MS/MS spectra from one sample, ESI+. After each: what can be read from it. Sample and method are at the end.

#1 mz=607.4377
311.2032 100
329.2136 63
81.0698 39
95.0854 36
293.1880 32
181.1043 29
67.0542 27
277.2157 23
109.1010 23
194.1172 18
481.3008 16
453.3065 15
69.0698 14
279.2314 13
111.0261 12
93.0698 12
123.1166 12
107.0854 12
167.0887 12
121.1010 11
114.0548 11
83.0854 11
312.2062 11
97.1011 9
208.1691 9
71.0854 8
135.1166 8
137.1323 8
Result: By mass alone: 137.1323 C10H17+, 135.1166 C10H15+, 123.1166 C9H15+, 114.0548 C5H8NO2+, 109.1010 C8H13+, 107.0854 C8H11+, 97.1011 C7H13+, 95.0854 C7H11+, 93.0698 C7H9+, 83.0854 C6H11+, 81.0698 C6H9+, 71.0854 C5H11+, 69.0698 C5H9+, 67.0542 C5H7+. No formula scored well. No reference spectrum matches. Elutes at 9.0 min.

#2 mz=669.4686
669.4680 100 precursor
333.2026 60 C18H30NaO4+
389.2289 7 C21H34NaO5+
337.2726 6 C21H37O3+
334.2061 6
317.2079 6 C18H30NaO3+
81.0697 5 C6H9+
95.0853 5 C7H11+
67.0542 4 C5H7+
69.0698 3 C5H9+
109.1010 3 C8H13+
83.0853 2
373.2338 2
97.1010 2
121.1010 2
93.0697 2
133.1008 2
107.0853 2
55.0545 1
135.1166 1
123.1165 1
119.0851 1
57.0337 1
79.0540 1
149.1322 1
338.2756 1
335.2179 1
105.0697 1
Result: Best ion formula, uncertain: C39H66NaO7+. Elutes at 9.0 min.

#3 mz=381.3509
69.0698 100 C5H9+
161.0957 72
81.0697 67 C6H9+
145.1009 57 C11H13+
159.1165 51 C12H15+
95.0853 43 C7H11+
83.0853 42 C6H11+
133.1009 38
147.1165 37
57.0701 31 C4H9+
107.0853 30 C8H11+
149.0958 29
109.1010 26 C8H13+
97.1010 24 C7H13+
93.0697 22 C7H9+
341.1221 21
105.0697 21 C8H9+
149.1321 21 C11H17+
71.0854 20 C5H11+
121.1009 19
173.1294 19
255.1667 19
175.1086 18
135.1165 18 C10H15+
161.1320 18 C12H17+
123.1166 17 C9H15+
147.0802 16
67.0542 16 C5H7+
Result: Ion C28H45+, likely [M+H-2H2O]+ of C28H48O2; structure open. (p = 0.80). Elutes at 9.0 min.

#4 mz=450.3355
409.3088 100 C28H41O2+ loss of C2H3N
69.0698 56 C5H9+
410.3121 23
189.0905 20 C12H13O2+
285.1840 17 C19H25O2+ loss of C11H19N
83.0853 15 C6H11+
57.0700 10 C4H9+
381.3149 7 C27H41O+ loss of C3H3NO
133.1008 7
381.2763 7
283.1684 6 C19H23O2+ loss of C11H21N
107.0853 6 C8H11+
125.1322 5 C9H17+
95.0853 5 C7H11+
81.0697 5 C6H9+
109.1009 5 C8H13+
339.2306 4 C23H31O2+ loss of C7H13N
171.0799 4 C12H11O+
135.0437 4 C8H7O2+
203.1061 4
149.1320 4
123.1164 4
267.1736 3
161.0957 3
137.0593 3
147.1165 3
191.1063 3
121.1009 3
Result: Best ion formula, uncertain: C30H44NO2+. This ion alone may not settle the call. (p = 0.59). Elutes at 9.1 min.

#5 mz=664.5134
337.2728 100 C21H37O3+
629.4755 63 C39H65O6+ loss of H2O + NH3
275.1999 53 C18H27O2+
81.0684 31
95.0840 29
133.1009 25
367.2469 25 C21H35O5+
141.0908 22 C8H13O2+
99.0788 22
67.0531 20
177.1271 18 C12H17O+
71.0843 18
107.0838 17
109.0995 17
257.1893 17 C18H25O+
159.1165 17 C12H15+
93.0683 16
121.0994 16
179.1063 15 C11H15O2+
293.2105 15 C18H29O3+
630.4788 14
135.1165 14 C10H15+
149.0958 14 C10H13O+
147.1164 13
69.0687 13
349.2366 12 C21H33O4+
338.2764 11
83.0841 11
Result: Best ion formula, uncertain: C39H70NO7+. This ion alone may not settle the call. (p = 0.61). Elutes at 9.1 min.

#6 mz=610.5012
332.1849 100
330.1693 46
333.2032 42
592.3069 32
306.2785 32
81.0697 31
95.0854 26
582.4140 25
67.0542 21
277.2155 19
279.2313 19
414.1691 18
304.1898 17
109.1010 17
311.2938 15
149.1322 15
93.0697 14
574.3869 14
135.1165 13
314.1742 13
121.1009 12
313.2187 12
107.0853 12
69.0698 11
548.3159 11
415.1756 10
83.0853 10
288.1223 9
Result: Best ion formula, uncertain: C36H68NO6+. A better scan would help confirm this. Elutes at 9.1 min.

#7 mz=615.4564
337.2344 100 C18H34NaO4+
615.4550 95 precursor
81.0697 41 C6H9+
95.0853 36 C7H11+
67.0542 30 C5H7+
335.2565 21 C21H35O3+
109.1010 19 C8H13+
93.0697 16 C7H9+
121.1009 14
107.0853 13 C8H11+
261.2208 12 C18H29O+
135.1166 12 C10H15+
337.2721 11 C21H37O3+
123.1165 11 C9H15+
338.2382 10
69.0698 10 C5H9+
79.0541 9 C6H7+
83.0853 9 C6H11+
149.1322 8 C11H17+
133.1009 8
119.0853 8 C9H11+
105.0697 7 C8H9+
147.1165 7
55.0544 7 C4H7+
335.2173 7
131.0853 7 C10H11+
161.1321 6 C12H17+
173.1321 6 C13H17+
Result: Best ion formula, uncertain: C36H64NaO6+. A better scan would help confirm this. (p = 0.60). Elutes at 9.1 min.

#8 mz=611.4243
611.4287 100 precursor
333.2033 45
330.1693 39 C19H24NO4+
306.2785 25 C20H36NO+
332.1850 24 C19H26NO4+
81.0698 17 C6H9+
95.0854 15 C7H11+
331.1721 13
67.0543 12 C5H7+
277.2156 11 C18H29O2+
307.2822 10
142.0496 9 C6H8NO3+
182.0445 9 C8H8NO4+
72.0443 9 C3H6NO+
288.1226 9 C16H18NO4+
279.2314 8 C18H31O2+
135.1166 8 C10H15+
121.1010 8
93.0697 7 C7H9+
593.3120 7
233.1168 7 C14H17O3+
109.1010 7 C8H13+
69.0698 7 C5H9+
107.0854 6 C8H11+
311.2938 6 C20H39O2+
149.1321 6 C11H17+
582.4144 5
133.1009 5
Result: Best ion formula, uncertain: C33H59N2O8+. (p = 0.56). Elutes at 9.1 min.
Ranked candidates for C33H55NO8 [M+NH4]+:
- Discodermolide, C=CC=CC(C)C(OC(N)=O)C(C)C(O)C(C)CC(C)=CC(C)C(O)C(C)C=CC(O)CC1OC(=O)C(C)C(O)C1C (0.47)
- something else (0.53)

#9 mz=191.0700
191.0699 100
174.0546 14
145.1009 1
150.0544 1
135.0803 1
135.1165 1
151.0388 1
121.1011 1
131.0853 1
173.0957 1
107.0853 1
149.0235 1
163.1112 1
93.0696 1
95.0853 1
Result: Likely calcium adduct ion: CaC5H15N2O3+. (p = 0.74). Elutes at 9.1 min.

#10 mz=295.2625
69.0699 100 C5H9+
245.2259 99 C18H29+ loss of CH6O2
81.0698 99 C6H9+
95.0854 92 C7H11+
83.0854 91 C6H11+
263.2365 86 C18H31O+ loss of CH4O
129.0544 84
97.1010 82 C7H13+ loss of C12H22O2
147.1165 77
109.1010 70 C8H13+ loss of C11H22O2
277.2157 57
67.0542 54 C5H7+
121.1009 52
135.1166 51 C10H15+ loss of C9H20O2
133.1010 49
93.0697 47 C7H9+
161.1322 45 C12H17+ loss of C7H18O2
107.0854 44 C8H11+ loss of C11H24O2
149.1322 42 C11H17+ loss of C8H18O2
55.0544 40 C4H7+
119.0853 40 C9H11+ loss of C10H24O2
57.0701 38 C4H9+
71.0855 38 C5H11+
151.1115 38 C10H15O+ loss of C9H20O
105.0697 36 C8H9+ loss of C11H26O2
123.1166 35 C9H15+ loss of C10H20O2
111.1166 32 C8H15+ loss of C11H20O2
179.1428 30 C12H19O+ loss of C7H16O
Result: A weak lead: FA 18:1;O methyl ester, C19H36O3, [M+H-H2O]+. (p = 0.66). Elutes at 9.1 min.

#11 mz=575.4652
81.0698 100 C6H9+
95.0854 92 C7H11+
67.0542 65 C5H7+
557.4548 56 C36H61O4+ loss of H2O
109.1010 51 C8H13+
461.3615 48 C29H49O4+ loss of C7H14O
97.1011 47 C7H13+
389.3406 44 C26H45O2+ loss of C10H18O3
69.0699 42 C5H9+
93.0698 41 C7H9+
83.0854 41 C6H11+
121.1010 38
107.0853 37 C8H11+
71.0855 36 C5H11+
135.1166 35 C10H15+
277.2158 33 C18H29O2+
119.0854 32 C9H11+
159.1165 30 C12H15+
125.0959 28 C8H13O+
55.0545 26 C4H7+
133.1010 25
541.3882 24
123.1166 23 C9H15+
279.2313 23 C18H31O2+
149.1323 23 C11H17+
147.1165 23
105.0697 23 C8H9+
131.0853 22 C10H11+
Result: Best ion formula, uncertain: C36H63O5+. (p = 0.86). Elutes at 9.1 min.

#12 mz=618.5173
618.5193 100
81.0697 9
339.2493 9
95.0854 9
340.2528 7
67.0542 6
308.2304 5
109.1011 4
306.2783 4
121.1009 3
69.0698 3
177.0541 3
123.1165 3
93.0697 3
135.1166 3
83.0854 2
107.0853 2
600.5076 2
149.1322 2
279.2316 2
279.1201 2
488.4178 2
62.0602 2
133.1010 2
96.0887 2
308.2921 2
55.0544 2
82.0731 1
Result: Mass differences fit H2O to 600.5076. By mass alone: 149.1322 C11H17+, 135.1166 C10H15+, 123.1165 C9H15+, 109.1011 C8H13+, 107.0853 C8H11+, 95.0854 C7H11+, 93.0697 C7H9+, 83.0854 C6H11+, 81.0697 C6H9+, 69.0698 C5H9+, 67.0542 C5H7+, 62.0602 C2H8NO+, 55.0544 C4H7+. No formula scored well. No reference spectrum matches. Elutes at 9.1 min.

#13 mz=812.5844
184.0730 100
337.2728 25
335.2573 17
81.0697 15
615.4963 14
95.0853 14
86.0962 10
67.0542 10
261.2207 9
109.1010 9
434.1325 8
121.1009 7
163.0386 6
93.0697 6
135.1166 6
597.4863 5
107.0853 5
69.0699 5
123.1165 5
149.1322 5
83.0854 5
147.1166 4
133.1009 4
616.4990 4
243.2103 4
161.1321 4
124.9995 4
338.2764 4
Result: By mass alone: 135.1166 C10H15+, 109.1010 C8H13+, 107.0853 C8H11+, 95.0853 C7H11+, 93.0697 C7H9+, 86.0962 C5H12N+, 81.0697 C6H9+, 69.0699 C5H9+, 67.0542 C5H7+. No formula scored well. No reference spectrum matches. Elutes at 9.1 min.

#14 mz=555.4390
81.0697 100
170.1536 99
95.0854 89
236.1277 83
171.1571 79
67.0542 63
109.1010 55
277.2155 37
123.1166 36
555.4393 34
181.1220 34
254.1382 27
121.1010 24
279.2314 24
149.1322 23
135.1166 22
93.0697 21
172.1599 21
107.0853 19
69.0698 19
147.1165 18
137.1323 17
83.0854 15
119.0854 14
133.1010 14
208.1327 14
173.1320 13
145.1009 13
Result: By mass alone: 173.1320 C13H17+, 170.1536 C10H20NO+, 149.1322 C11H17+, 145.1009 C11H13+, 137.1323 C10H17+, 135.1166 C10H15+, 123.1166 C9H15+, 119.0854 C9H11+, 109.1010 C8H13+, 107.0853 C8H11+, 95.0854 C7H11+, 93.0697 C7H9+, 83.0854 C6H11+, 81.0697 C6H9+, 69.0698 C5H9+, 67.0542 C5H7+. No formula scored well. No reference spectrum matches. Elutes at 9.1 min.

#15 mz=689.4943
689.4937 100 precursor
351.2133 23 C18H32NaO5+
409.2550 11 C21H38NaO6+
353.2288 8 C18H34NaO5+
269.1355 6 C12H22NaO5+
407.2396 5 C21H36NaO6+
95.0854 4 C7H11+
81.0698 4 C6H9+
352.2169 4
109.1010 3 C8H13+
67.0542 3 C5H7+
83.0854 3 C6H11+
339.2884 3 C21H39O3+
69.0698 2 C5H9+
306.2785 2
335.2181 2 C18H32NaO4+
121.1010 2
93.0697 2 C7H9+
97.1010 2 C7H13+
309.1661 2 C15H26NaO5+
107.0853 2 C8H11+
149.1321 2 C11H17+
133.1009 2
337.2731 1 C21H37O3+
135.1163 1 C10H15+
349.1974 1 C18H30NaO5+
227.1269 1 C12H19O4+
410.2565 1
Result: Best ion formula, uncertain: C39H70NaO8+. The call may need more than this one scan. (p = 0.50). Elutes at 9.1 min.

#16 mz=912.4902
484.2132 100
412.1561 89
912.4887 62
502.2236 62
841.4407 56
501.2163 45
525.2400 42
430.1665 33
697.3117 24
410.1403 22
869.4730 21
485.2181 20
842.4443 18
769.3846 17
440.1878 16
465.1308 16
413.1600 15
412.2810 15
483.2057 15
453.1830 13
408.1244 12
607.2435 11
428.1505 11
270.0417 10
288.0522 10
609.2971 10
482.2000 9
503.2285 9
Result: No formula scored well. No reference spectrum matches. Elutes at 9.1 min.

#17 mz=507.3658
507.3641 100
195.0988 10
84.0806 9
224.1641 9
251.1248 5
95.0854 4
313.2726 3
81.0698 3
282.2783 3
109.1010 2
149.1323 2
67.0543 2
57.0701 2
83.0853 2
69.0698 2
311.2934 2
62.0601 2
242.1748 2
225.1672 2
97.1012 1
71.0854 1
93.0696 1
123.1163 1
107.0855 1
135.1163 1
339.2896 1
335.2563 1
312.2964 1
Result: By mass alone: 149.1323 C11H17+, 135.1163 C10H15+, 123.1163 C9H15+, 109.1010 C8H13+, 107.0855 C8H11+, 97.1012 C7H13+, 95.0854 C7H11+, 93.0696 C7H9+, 84.0806 C5H10N+, 83.0853 C6H11+, 81.0698 C6H9+, 71.0854 C5H11+, 69.0698 C5H9+, 67.0543 C5H7+, 62.0601 C2H8NO+, 57.0701 C4H9+. Often a marker: 84.0806 (lysine or pipecolate immonium); isomers are possible. No formula scored well. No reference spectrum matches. Elutes at 9.1 min.

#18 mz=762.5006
184.0730 100
120.9659 22
185.0765 17
457.2314 15 C21H39NaO7P+
426.2368 14 C20H38NNaO5P+
337.2727 10 C21H37O3+
86.0962 10 C5H12N+
306.2783 5 C20H36NO+
124.9996 5
186.0774 4
328.2601 4
81.0697 3
458.2345 2
95.0854 2
359.2545 2
60.0809 2
427.2399 2
67.0542 2
762.5029 1 precursor
69.0698 1
195.0024 1
338.2762 1
87.0995 1
109.1009 1
83.0853 1
Result: Best ion formula, uncertain: C41H74NNaO8P+. A better scan would help confirm this. (p = 0.87). Elutes at 9.2 min.

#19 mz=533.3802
533.3801 100 precursor
195.0988 21 C9H16NaO3+
339.2886 6 C21H39O3+ loss of C9H15NaO3
81.0697 5 C6H9+
95.0854 4 C7H11+
251.1248 4 C12H20NaO4+
109.1011 3 C8H13+
69.0698 3 C5H9+
67.0542 3 C5H7+
83.0854 3 C6H11+
121.1008 2
93.0698 2 C7H9+
107.0854 2 C8H11+
149.1323 2 C11H17+
135.1165 2 C10H15+
97.1011 2 C7H13+
261.1483 2 C16H21O3+
253.1428 2 C14H21O4+
193.1219 1 C12H17O2+
221.1149 1 C11H18NaO3+
287.1638 1 C18H23O3+
57.0701 1 C4H9+
123.1164 1 C9H15+
266.1741 1
55.0544 1 C4H7+
361.2706 1 C21H38NaO3+ loss of C9H16O3
79.0541 1 C6H7+
133.1010 1
Result: Best ion formula, uncertain: C30H54NaO6+. Elutes at 9.2 min.

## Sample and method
Organism: Alternaria
Acquired on: Q Exactive
Study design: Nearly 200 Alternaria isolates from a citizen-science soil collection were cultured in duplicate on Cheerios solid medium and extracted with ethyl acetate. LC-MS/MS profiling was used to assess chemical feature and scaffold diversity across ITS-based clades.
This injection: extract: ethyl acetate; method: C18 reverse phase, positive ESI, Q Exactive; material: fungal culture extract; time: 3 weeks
Study: Chemical and Genetic Fungal Diversity
